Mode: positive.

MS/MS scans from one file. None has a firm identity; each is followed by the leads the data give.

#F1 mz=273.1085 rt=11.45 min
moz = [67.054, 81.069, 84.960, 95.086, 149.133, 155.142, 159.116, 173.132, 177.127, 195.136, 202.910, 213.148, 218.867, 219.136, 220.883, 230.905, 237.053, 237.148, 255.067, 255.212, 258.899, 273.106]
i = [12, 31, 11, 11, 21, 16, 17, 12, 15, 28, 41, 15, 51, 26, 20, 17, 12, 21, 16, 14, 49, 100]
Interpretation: Low-mass fragments fit 173.132 C13H17+, 95.086 C7H11+, 81.069 C6H9+, 67.054 C5H7+. Formula: undetermined. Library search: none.

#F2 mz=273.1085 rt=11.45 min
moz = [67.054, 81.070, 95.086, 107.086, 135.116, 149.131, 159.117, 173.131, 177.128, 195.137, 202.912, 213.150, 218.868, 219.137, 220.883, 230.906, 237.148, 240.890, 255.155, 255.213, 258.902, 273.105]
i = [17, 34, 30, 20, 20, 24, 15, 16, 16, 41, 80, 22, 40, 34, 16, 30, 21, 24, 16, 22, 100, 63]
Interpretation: Low-mass fragments fit 159.117 C12H15+, 135.116 C10H15+, 107.086 C8H11+, 95.086 C7H11+, 81.070 C6H9+, 67.054 C5H7+. Formula: undetermined. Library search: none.

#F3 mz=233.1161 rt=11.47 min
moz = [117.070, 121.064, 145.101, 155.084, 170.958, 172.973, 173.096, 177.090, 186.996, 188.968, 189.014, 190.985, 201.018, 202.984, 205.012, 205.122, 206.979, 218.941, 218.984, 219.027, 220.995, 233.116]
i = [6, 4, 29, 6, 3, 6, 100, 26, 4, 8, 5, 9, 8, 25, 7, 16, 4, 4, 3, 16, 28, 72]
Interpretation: The ion is C14H17O3+. This scan alone may not settle the call. Estimated probability 0.98.
Peaks:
  117.070: C9H9+ loss of C5H8O3
  121.064: C8H9O+ loss of C6H8O2
  145.101: C11H13+ loss of C3H4O3
  173.096: C12H13O+ loss of C2H4O2
  177.090: C11H13O2+ loss of C3H4O
  205.122: C13H17O2+ loss of CO
  233.116: precursor

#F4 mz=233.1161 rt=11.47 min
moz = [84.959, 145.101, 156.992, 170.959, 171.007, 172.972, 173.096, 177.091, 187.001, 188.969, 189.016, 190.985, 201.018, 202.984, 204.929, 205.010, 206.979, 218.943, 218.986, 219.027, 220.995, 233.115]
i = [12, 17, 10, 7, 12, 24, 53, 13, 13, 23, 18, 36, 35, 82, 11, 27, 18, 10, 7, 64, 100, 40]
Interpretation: The ion is C14H17O3+. This scan alone may not settle the call. Some main peaks are unassigned, so the spectrum may be mixed.

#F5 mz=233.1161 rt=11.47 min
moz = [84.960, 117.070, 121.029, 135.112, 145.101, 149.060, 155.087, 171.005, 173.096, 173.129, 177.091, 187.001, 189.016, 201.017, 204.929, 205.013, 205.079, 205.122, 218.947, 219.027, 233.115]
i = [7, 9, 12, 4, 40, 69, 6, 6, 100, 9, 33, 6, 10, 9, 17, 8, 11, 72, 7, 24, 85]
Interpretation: Losses from the precursor: CO to 205.122, C2H4O2 to 173.096. Ranked ion formulas (unconfirmed): C14H17O3+ (54% of fragment height). Assuming C14H17O3+: assigned ions: 205.122 C13H17O2+, 177.091 C11H13O2+, 173.096 C12H13O+, 149.060 C9H9O2+, 145.101 C11H13+, 121.029 C7H5O2+, 117.070 C9H9+. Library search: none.

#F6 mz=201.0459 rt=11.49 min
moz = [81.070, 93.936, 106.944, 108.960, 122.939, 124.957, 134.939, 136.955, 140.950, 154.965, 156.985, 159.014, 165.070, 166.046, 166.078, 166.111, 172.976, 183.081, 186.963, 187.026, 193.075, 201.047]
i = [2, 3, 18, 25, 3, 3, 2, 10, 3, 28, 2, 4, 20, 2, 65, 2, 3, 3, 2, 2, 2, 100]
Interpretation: Ion formula probably C13H10Cl+. Possibly formed in the source. Estimated probability 0.85.
Peaks:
  165.070: C13H9+ loss of HCl
  166.078: C13H10+•
  201.047: precursor

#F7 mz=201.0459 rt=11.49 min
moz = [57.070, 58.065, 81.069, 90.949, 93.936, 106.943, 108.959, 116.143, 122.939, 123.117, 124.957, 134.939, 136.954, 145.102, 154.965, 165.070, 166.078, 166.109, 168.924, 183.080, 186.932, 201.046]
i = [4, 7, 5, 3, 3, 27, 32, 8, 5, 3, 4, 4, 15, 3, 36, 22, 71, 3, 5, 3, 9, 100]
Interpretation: Ion formula probably C13H10Cl+. Possibly formed in the source.

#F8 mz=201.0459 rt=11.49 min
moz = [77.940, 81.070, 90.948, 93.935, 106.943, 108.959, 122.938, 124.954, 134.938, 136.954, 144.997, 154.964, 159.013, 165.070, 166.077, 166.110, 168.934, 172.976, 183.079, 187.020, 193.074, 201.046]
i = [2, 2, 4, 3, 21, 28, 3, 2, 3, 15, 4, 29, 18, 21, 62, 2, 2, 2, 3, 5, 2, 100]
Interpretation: Ion formula probably C13H10Cl+. Possibly formed in the source.

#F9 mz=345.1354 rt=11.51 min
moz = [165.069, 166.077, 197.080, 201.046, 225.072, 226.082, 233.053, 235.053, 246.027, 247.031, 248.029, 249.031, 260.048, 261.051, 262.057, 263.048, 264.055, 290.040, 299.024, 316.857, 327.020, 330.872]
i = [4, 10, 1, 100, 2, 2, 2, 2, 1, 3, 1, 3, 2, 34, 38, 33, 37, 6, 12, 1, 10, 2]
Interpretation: The ion is C19H22ClN2O2+. This scan alone may not settle the call.

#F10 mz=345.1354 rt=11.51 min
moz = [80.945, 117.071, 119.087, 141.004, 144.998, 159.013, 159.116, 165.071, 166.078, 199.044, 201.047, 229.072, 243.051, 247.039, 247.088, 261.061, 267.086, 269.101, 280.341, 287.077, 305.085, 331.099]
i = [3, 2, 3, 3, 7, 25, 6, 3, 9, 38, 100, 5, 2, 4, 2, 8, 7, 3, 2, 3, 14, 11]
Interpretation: Likely De(carboxymethoxy) cetirizine acetic acid, O=C(O)CN1CCN(C(c2ccccc2)c2ccc(Cl)cc2)CC1 (C19H21ClN2O2, [M+H]+). Class: Benzene and substituted derivatives. Estimated probability 0.70.
Possible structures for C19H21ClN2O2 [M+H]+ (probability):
  De(carboxymethoxy) cetirizine acetic acid, O=C(O)CN1CCN(C(c2ccccc2)c2ccc(Cl)cc2)CC1 (0.70)
  none of these (0.30)
Peaks:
  159.116: C12H15+ loss of C7H7ClN2O2
  201.047: C13H10Cl+ (piece *C(c1ccccc1)c1ccc(Cl)cc1)

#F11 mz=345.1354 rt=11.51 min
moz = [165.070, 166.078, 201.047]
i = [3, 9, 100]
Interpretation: Likely De(carboxymethoxy) cetirizine acetic acid, O=C(O)CN1CCN(C(c2ccccc2)c2ccc(Cl)cc2)CC1 (C19H21ClN2O2, [M+H]+). Class: Benzene and substituted derivatives. Estimated probability 0.73.
Possible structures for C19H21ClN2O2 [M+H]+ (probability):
  De(carboxymethoxy) cetirizine acetic acid, O=C(O)CN1CCN(C(c2ccccc2)c2ccc(Cl)cc2)CC1 (0.73)
  none of these (0.27)
Peaks:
  201.047: C13H10Cl+ (piece *C(c1ccccc1)c1ccc(Cl)cc1)

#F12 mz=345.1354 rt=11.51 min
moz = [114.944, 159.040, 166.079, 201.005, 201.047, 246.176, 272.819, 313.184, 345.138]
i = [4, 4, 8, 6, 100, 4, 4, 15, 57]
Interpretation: [M+H]+ of C19H21ClN2O2; best candidate, uncertain: De(carboxymethoxy) cetirizine acetic acid, O=C(O)CN1CCN(C(c2ccccc2)c2ccc(Cl)cc2)CC1. This scan alone may not settle the call. Estimated probability 0.68.
Possible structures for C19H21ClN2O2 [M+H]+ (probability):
  De(carboxymethoxy) cetirizine acetic acid, O=C(O)CN1CCN(C(c2ccccc2)c2ccc(Cl)cc2)CC1 (0.68)
  none of these (0.32)
Peaks:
  201.047: C13H10Cl+ loss of C6H12N2O2
  345.138: precursor

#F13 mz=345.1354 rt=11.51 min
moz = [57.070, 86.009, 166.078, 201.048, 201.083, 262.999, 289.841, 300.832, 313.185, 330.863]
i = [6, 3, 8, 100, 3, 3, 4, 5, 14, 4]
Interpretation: [M+H]+ of C19H21ClN2O2; best candidate, uncertain: De(carboxymethoxy) cetirizine acetic acid, O=C(O)CN1CCN(C(c2ccccc2)c2ccc(Cl)cc2)CC1. This scan alone may not settle the call. Estimated probability 0.68.
Possible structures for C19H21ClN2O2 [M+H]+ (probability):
  De(carboxymethoxy) cetirizine acetic acid, O=C(O)CN1CCN(C(c2ccccc2)c2ccc(Cl)cc2)CC1 (0.68)
  none of these (0.32)
Peaks:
  57.070: C4H9+
  201.048: C13H10Cl+ loss of C6H12N2O2

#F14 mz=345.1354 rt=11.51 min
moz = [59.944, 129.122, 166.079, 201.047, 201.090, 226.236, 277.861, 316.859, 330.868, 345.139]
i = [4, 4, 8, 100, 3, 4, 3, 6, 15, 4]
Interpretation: [M+H]+ of C19H21ClN2O2; best candidate, uncertain: De(carboxymethoxy) cetirizine acetic acid, O=C(O)CN1CCN(C(c2ccccc2)c2ccc(Cl)cc2)CC1. This scan alone may not settle the call. Estimated probability 0.68.
Possible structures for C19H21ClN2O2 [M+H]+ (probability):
  De(carboxymethoxy) cetirizine acetic acid, O=C(O)CN1CCN(C(c2ccccc2)c2ccc(Cl)cc2)CC1 (0.68)
  none of these (0.32)
Peaks:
  201.047: C13H10Cl+ loss of C6H12N2O2
  345.139: precursor

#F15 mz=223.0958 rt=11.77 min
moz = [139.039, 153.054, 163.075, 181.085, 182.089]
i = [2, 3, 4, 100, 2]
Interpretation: The ion is C12H15O4+. Estimated probability 1.00.
Possible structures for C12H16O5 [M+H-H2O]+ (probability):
  CMPF, CCCc1oc(CCC(=O)O)c(C(=O)O)c1C (0.30)
  none of these (0.70)
Peaks:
  181.085: C10H13O3+ loss of C2H2O
